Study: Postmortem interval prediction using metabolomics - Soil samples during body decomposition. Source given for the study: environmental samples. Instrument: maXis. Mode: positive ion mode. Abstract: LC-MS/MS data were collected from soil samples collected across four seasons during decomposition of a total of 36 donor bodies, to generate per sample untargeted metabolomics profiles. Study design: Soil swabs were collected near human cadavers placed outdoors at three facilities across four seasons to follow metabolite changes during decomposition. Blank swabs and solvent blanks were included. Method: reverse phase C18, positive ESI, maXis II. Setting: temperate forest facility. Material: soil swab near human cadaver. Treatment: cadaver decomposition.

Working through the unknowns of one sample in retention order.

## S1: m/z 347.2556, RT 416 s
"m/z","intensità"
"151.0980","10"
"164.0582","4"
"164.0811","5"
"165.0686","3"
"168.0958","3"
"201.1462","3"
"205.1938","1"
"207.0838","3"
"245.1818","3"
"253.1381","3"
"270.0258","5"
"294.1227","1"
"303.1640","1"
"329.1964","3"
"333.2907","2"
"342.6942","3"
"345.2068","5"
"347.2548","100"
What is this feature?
The ion is C20H36NaO3+. This ion alone may not settle the call.

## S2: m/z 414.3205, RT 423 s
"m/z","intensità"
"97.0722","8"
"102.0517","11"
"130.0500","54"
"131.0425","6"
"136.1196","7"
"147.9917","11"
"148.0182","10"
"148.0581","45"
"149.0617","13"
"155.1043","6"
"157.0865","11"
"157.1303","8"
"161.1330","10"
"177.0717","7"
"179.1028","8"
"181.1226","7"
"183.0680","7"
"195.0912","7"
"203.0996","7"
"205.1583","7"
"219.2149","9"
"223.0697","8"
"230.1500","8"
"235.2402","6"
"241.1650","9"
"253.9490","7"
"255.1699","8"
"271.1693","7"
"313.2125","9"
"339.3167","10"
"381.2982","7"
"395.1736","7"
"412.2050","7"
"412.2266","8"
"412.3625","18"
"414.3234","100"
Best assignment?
Tentatively Glu-C18:0, CCCCCCCCCCCCCCCCCC(=O)NC(CCC(=O)O)C(=O)O or a related isomer (C23H43NO5, [M+H]+).

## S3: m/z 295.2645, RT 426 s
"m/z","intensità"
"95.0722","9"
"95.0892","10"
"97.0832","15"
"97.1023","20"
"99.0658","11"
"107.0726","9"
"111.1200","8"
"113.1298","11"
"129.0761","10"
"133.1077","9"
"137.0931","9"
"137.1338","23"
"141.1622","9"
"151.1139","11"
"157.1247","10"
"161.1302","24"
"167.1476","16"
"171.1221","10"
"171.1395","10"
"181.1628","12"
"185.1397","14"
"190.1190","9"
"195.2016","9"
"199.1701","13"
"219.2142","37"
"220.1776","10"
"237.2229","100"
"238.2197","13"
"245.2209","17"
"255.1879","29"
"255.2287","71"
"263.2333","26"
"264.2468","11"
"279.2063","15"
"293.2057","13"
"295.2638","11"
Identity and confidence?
Ion formula probably C19H35O2+. This scan alone may not settle the call. Much of the strong signal is not assigned to this ion.
